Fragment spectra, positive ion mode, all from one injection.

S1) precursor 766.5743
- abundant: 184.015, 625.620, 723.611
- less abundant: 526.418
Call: Ion formula probably C44H81NO7P+. Likely class: Glycerophospholipids. A better scan would help confirm this. Confidence 0.84. Retention time: 3418 s.
Peak assignments: 184.015 = C7H7NO3P+

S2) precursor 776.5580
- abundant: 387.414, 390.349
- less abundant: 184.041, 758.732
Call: Ion formula C45H79NO7P+; adduct and structure open. Likely class: Glycerophospholipids. A better scan would help confirm this. Confidence 0.98. Retention time: 3426 s.

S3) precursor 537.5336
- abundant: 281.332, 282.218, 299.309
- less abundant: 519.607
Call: Ion formula C34H69N2O2+; adduct and structure open. A better scan would help confirm this. Much of the strong signal is not assigned to this ion. Retention time: 3429 s.

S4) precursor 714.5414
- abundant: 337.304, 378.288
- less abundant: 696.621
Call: Ion formula C40H77NO7P+; adduct and structure open. Likely class: Glycerophospholipids. A better scan would help confirm this. Confidence 0.96. Retention time: 3442 s.

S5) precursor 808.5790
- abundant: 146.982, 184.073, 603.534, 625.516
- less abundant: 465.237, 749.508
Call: A weak lead: PC 36:2, C44H84NO8P, [M+Na]+. A better scan would help confirm this. Confidence 0.62. Retention time: 3458 s.
Peak assignments: 749.508 = C41H75NaO8P+ | 465.237 = C23H39NaO6P+ | 146.982 = C2H5NaO4P+

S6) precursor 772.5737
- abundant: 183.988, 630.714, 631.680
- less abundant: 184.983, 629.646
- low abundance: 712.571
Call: Ion formula probably C43H81NO8P+. What was isolated is the M+2 isotope of that ion. Retention time: 3473 s.

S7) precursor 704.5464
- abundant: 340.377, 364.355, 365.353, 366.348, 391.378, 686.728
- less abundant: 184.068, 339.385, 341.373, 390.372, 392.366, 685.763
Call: Ion formula probably C39H77NO7P+. What was isolated is the M+2 isotope of that ion. Retention time: 3474 s.

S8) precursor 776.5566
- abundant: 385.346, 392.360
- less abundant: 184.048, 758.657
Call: Ion formula C45H79NO7P+; adduct and structure open. A better scan would help confirm this. Retention time: 3487 s.

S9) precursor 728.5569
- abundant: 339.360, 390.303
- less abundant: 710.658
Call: Ion formula C41H79NO7P+; adduct and structure open. Likely class: Glycerophospholipids. A better scan would help confirm this. Confidence 0.93. Retention time: 3488 s.
Peak assignments: 339.360 = C23H47O+

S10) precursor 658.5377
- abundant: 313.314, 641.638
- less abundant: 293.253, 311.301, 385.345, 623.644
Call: Ion formula C41H72NO5+; adduct and structure open. A better scan would help confirm this. Much of the strong signal is not assigned to this ion. Retention time: 3494 s.

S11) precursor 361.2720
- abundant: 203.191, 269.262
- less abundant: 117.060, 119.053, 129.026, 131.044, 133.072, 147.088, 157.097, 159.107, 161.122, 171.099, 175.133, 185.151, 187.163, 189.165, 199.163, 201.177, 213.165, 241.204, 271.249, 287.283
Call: Ion formula probably C23H37O3+. A better scan would help confirm this. Much of the strong signal is not assigned to this ion. Retention time: 3501 s.

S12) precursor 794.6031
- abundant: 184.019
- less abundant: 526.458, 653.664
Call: Ion formula probably C46H85NO7P+. Much of the strong signal is not assigned to this ion. Retention time: 3509 s.

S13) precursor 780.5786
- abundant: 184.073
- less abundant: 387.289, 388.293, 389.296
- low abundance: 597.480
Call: Ion formula probably C45H81NO7P+. What was isolated is the M+2 isotope of that ion. Confidence 0.65. Retention time: 3513 s.

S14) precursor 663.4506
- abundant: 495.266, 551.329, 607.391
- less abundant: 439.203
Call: [M+H]+ of C42H63O4P, probably Tris(2,4-di-tert-butylphenyl)phosphate, CC(C)(C)c1ccc(OP(=O)(Oc2ccc(C(C)(C)C)cc2C(C)(C)C)Oc2ccc(C(C)(C)C)cc2C(C)(C)C)c(C(C)(C)C)c1. Likely class: Organic phosphoric acids and derivatives. Confidence 0.80. Retention time: 3516 s.
Structure candidates for C42H63O4P [M+H]+, most likely first: 80% Tris(2,4-di-tert-butylphenyl)phosphate, CC(C)(C)c1ccc(OP(=O)(Oc2ccc(C(C)(C)C)cc2C(C)(C)C)Oc2ccc(C(C)(C)C)cc2C(C)(C)C)c(C(C)(C)C)c1 | 4% tris(3,5-ditert-butylphenyl) phosphate, CC(C)(C)c1cc(OP(=O)(Oc2cc(C(C)(C)C)cc(C(C)(C)C)c2)Oc2cc(C(C)(C)C)cc(C(C)(C)C)c2)cc(C(C)(C)C)c1 | 16% none of these
Peak assignments: 607.391 = C38H56O4P+ | 551.329 = C34H48O4P+ | 495.266 = C30H40O4P+ | 439.203 = C26H32O4P+

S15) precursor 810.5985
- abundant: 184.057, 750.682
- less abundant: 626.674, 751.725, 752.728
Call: Ion formula probably C46H85NO8P+. A better scan would help confirm this. Retention time: 3521 s.

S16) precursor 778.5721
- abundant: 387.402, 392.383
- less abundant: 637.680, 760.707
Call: Ion formula C45H81NO7P+; adduct and structure open. A better scan would help confirm this. Much of the strong signal is not assigned to this ion. Retention time: 3526 s.

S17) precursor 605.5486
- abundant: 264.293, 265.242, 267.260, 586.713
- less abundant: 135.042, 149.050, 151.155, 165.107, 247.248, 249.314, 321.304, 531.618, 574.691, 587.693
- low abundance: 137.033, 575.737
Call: Ion formula probably C39H73O4+. Much of the strong signal is not assigned to this ion. Retention time: 3530 s.

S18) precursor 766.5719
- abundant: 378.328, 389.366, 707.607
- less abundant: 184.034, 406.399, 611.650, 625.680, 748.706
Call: Ion formula probably C44H81NO7P+. Retention time: 3544 s.

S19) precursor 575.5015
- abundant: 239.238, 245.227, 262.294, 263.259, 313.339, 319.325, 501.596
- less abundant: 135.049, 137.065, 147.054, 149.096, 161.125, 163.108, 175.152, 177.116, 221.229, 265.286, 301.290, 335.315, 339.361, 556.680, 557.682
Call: Ion formula probably C37H67O4+. Much of the strong signal is not assigned to this ion. Retention time: 3544 s.

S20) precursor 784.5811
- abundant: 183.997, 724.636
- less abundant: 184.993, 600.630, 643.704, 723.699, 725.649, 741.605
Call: Ion formula probably C44H83NO8P+. A better scan would help confirm this. Much of the strong signal is not assigned to this ion. Retention time: 3546 s.

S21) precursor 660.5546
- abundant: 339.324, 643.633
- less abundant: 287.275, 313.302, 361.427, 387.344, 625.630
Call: Ion formula C41H74NO5+; adduct and structure open. A better scan would help confirm this. Much of the strong signal is not assigned to this ion. Retention time: 3547 s.

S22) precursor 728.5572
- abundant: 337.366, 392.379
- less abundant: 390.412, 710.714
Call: Ion formula probably C41H79NO7P+. A better scan would help confirm this. Much of the strong signal is not assigned to this ion. Retention time: 3550 s.

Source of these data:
Species: Papio anubis
Mass spectrometer: LTQ Orbitrap Velos (Thermo Scientific)
Preparation in this study: Lipid extraction from fetal left ventricle tissue; nanoACQUITY UPLC HSS T3 reverse-phase column, positive ESI, LTQ Orbitrap Velos, m/z 200-2000.
Study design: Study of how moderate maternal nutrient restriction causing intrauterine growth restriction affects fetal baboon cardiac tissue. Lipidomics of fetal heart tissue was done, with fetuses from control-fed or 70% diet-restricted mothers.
Material: fetal cardiac tissue
Study: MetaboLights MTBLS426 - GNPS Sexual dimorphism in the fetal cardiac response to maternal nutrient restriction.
